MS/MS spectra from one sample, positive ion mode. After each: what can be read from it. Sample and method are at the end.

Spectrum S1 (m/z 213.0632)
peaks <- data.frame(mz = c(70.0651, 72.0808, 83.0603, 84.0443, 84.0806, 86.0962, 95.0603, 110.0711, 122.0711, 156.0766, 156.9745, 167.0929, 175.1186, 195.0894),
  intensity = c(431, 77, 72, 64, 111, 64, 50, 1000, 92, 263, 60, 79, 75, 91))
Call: Best ion formula, uncertain: C7H14KN2O3+. This ion alone may not settle the call. RT 0.4 min.

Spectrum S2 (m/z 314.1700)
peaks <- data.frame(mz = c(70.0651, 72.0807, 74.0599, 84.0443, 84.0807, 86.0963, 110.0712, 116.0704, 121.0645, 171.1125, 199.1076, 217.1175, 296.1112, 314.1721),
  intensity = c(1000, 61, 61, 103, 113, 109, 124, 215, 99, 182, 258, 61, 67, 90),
  assignment = c("C4H8N+", "C4H10N+", "C3H8NO+", "C4H6NO+", "C5H10N+", "C5H12N+", "C5H8N3+", "C5H10NO2+", "C8H9O+", "C8H15N2O2+", "C9H15N2O3+", "C9H17N2O4+ (C5H7NO lost)", NA, "precursor"))
Call: [M+H]+ of C14H23N3O5; probably Thr-Pro-Pro, CC(O)C(N)C(=O)N1CCCC1C(=O)N1CCCC1C(=O)O or a near isomer. Class: Polypeptides. Estimated probability 0.74. RT 0.6 min.
Structure candidates for C14H23N3O5 [M+H]+, most likely first: Thr-Pro-Pro, CC(O)C(N)C(=O)N1CCCC1C(=O)N1CCCC1C(=O)O (74%) | other (26%)

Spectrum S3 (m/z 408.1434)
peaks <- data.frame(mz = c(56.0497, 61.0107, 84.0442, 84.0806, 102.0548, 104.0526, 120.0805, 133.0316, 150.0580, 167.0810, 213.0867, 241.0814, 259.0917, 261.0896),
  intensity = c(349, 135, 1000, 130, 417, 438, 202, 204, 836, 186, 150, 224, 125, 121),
  assignment = c("C3H6N+", "C2H5S+", "C4H6NO+", "C5H10N+", "C4H8NO2+", "C4H10NS+", "C8H10N+", "C5H9O2S+", "C5H12NO2S+", "C8H11N2O2+", "C9H13N2O4+", "C10H13N2O5+", "C10H15N2O6+", "C10H17N2O4S+"))
Call: Tentatively Glu-Glu-Met, CSCCC(NC(=O)C(CCC(=O)O)NC(=O)C(N)CCC(=O)O)C(=O)O or a related isomer (C15H25N3O8S, [M+H]+). Estimated probability 0.51. RT 0.8 min.
Structure candidates for C15H25N3O8S [M+H]+, most likely first: Glu-Glu-Met, CSCCC(NC(=O)C(CCC(=O)O)NC(=O)C(N)CCC(=O)O)C(=O)O (51%) | other (49%)

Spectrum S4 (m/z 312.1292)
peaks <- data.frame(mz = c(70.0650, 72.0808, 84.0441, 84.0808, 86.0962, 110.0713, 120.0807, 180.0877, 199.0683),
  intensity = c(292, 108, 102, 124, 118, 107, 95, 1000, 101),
  assignment = c("C4H8N+", "C4H10N+", "C4H6NO+", "C5H10N+", "C5H12N+", "C5H8N3+", "C8H10N+", "C7H10N5O+", NA))
Call: [M+H]+ of C12H17N5O5; probably N2,N2-Dimethylguanosine, CN(C)c1nc2c(ncn2C2OC(CO)C(O)C2O)c(=O)[nH]1 or a near isomer. Estimated probability 0.71. RT 1.5 min.
Structure candidates for C12H17N5O5 [M+H]+, most likely first: N2,N2-Dimethylguanosine, CN(C)c1nc2c(ncn2C2OC(CO)C(O)C2O)c(=O)[nH]1 (36%) | other (64%)

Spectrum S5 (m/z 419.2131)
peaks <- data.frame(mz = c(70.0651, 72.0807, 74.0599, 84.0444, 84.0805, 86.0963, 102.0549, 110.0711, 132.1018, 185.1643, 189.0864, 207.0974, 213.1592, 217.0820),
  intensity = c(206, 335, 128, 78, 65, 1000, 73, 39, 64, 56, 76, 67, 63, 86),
  assignment = c("C4H8N+", "C4H10N+", "C3H8NO+", "C4H6NO+", "C5H10N+", "C5H12N+", "C4H8NO2+", NA, "C6H14NO2+", "C10H21N2O+", "C7H13N2O4+", "C7H15N2O5+", "C11H21N2O2+", "C8H13N2O5+"))
Call: C17H31N4O8+; most likely C17H30N4O8 as [M+H]+. No structure assigned. Estimated probability 0.89. RT 1.6 min.

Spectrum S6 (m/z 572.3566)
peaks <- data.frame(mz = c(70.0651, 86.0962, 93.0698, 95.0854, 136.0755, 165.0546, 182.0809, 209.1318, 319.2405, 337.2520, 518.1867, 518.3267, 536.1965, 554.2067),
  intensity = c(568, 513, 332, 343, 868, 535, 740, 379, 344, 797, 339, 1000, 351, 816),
  assignment = c("C4H8N+", "C5H12N+", "C7H9+", "C7H11+", "C8H10NO+", "C9H9O3+", "C9H12NO3+", "C16H17+", "C24H31+", "C24H33O+", NA, "C33H44NO4+ (3 H2O lost)", NA, NA))
Call: Tentatively Tyr-CA, CC(CCC(=O)NC(Cc1ccc(O)cc1)C(=O)O)C1CCC2C3C(O)CC4CC(O)CCC4(C)C3CC(O)C12C (C33H49NO7, [M+H]+). Estimated probability 0.54. RT 2.7 min.
Structure candidates for C33H49NO7 [M+H]+, most likely first: Tyr-CA, CC(CCC(=O)NC(Cc1ccc(O)cc1)C(=O)O)C1CCC2C3C(O)CC4CC(O)CCC4(C)C3CC(O)C12C (54%) | other (46%)

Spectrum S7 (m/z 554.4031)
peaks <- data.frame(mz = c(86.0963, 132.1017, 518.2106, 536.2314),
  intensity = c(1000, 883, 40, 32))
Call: Formula candidates: C31H56NO7+, score 0.75. Under C31H56NO7+: fragments: 132.1017 C6H14NO2+, 86.0963 C5H12N+. RT 2.9 min.

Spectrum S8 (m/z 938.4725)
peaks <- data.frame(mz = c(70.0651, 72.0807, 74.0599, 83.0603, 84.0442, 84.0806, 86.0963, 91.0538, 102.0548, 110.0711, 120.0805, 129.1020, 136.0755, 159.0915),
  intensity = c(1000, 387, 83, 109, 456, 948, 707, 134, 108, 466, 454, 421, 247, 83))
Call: Fragments with one fitting formula: 159.0915 C10H11N2+, 136.0755 C8H10NO+, 129.1020 C6H13N2O+, 120.0805 C8H10N+, 110.0711 C5H8N3+, 102.0548 C4H8NO2+, 91.0538 C7H7+, 86.0963 C5H12N+, 84.0806 C5H10N+, 84.0442 C4H6NO+, 83.0603 C4H7N2+, 74.0599 C3H8NO+, 72.0807 C4H10N+, 70.0651 C4H8N+. RT 6.0 min.

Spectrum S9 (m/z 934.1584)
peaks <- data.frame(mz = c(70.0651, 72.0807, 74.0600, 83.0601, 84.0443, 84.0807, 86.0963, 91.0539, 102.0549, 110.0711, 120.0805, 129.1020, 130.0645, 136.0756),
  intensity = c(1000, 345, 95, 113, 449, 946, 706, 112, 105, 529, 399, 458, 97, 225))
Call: Fragments with one fitting formula: 136.0756 C8H10NO+, 130.0645 C9H8N+, 129.1020 C6H13N2O+, 120.0805 C8H10N+, 110.0711 C5H8N3+, 102.0549 C4H8NO2+, 91.0539 C7H7+, 86.0963 C5H12N+, 84.0807 C5H10N+, 84.0443 C4H6NO+, 83.0601 C4H7N2+, 74.0600 C3H8NO+, 72.0807 C4H10N+, 70.0651 C4H8N+. RT 6.0 min.

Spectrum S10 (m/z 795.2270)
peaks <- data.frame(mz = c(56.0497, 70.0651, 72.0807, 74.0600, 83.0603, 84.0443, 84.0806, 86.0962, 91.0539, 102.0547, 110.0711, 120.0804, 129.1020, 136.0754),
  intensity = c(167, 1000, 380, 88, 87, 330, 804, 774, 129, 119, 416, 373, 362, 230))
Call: Fragments with one fitting formula: 136.0754 C8H10NO+, 129.1020 C6H13N2O+, 120.0804 C8H10N+, 110.0711 C5H8N3+, 102.0547 C4H8NO2+, 91.0539 C7H7+, 86.0962 C5H12N+, 84.0806 C5H10N+, 84.0443 C4H6NO+, 83.0603 C4H7N2+, 74.0600 C3H8NO+, 72.0807 C4H10N+, 70.0651 C4H8N+, 56.0497 C3H6N+. RT 6.0 min.

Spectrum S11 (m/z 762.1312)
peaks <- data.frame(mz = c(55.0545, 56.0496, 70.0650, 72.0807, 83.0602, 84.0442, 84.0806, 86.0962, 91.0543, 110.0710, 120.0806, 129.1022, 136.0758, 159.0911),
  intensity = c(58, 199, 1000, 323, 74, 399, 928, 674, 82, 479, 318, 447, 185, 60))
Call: Fragments with one fitting formula: 159.0911 C10H11N2+, 136.0758 C8H10NO+, 129.1022 C6H13N2O+, 120.0806 C8H10N+, 110.0710 C5H8N3+, 91.0543 C7H7+, 86.0962 C5H12N+, 84.0806 C5H10N+, 84.0442 C4H6NO+, 83.0602 C4H7N2+, 72.0807 C4H10N+, 70.0650 C4H8N+, 56.0496 C3H6N+, 55.0545 C4H7+. RT 6.2 min.

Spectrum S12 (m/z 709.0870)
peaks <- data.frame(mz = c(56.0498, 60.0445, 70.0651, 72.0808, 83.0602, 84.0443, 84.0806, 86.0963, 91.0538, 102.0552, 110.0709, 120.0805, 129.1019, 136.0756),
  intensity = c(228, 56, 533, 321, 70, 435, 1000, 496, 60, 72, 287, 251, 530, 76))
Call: Fragments with one fitting formula: 136.0756 C8H10NO+, 129.1019 C6H13N2O+, 120.0805 C8H10N+, 110.0709 C5H8N3+, 102.0552 C4H8NO2+, 91.0538 C7H7+, 86.0963 C5H12N+, 84.0806 C5H10N+, 84.0443 C4H6NO+, 83.0602 C4H7N2+, 72.0808 C4H10N+, 70.0651 C4H8N+, 60.0445 C2H6NO+, 56.0498 C3H6N+. RT 6.2 min.

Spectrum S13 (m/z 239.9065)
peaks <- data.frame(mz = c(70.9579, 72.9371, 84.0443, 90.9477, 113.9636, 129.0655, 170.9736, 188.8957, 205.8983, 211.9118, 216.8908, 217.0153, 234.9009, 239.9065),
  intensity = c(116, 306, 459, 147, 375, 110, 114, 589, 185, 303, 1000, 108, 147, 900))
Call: Likely inorganic or metal-containing ion. Estimated probability 0.80. RT 6.4 min.

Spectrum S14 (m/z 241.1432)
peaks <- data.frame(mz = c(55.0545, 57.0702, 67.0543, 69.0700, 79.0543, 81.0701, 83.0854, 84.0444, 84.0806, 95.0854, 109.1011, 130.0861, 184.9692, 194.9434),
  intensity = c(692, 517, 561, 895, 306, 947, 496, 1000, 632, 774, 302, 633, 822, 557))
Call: Mass differences fit C5H8O4 to 109.1011, C6H10O4 to 95.0854. Fragments with one fitting formula: 109.1011 C8H13+, 95.0854 C7H11+, 84.0806 C5H10N+, 83.0854 C6H11+, 81.0701 C6H9+, 79.0543 C6H7+, 69.0700 C5H9+, 67.0543 C5H7+, 57.0702 C4H9+, 55.0545 C4H7+. RT 7.0 min.

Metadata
Acquired on: Q Exactive
Study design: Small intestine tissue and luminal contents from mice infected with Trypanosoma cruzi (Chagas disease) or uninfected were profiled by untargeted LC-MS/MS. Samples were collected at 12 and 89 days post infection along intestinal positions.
Run type: pooled QC
Method: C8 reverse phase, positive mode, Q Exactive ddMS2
Project: Mice GIMap Small-Intestine Positive
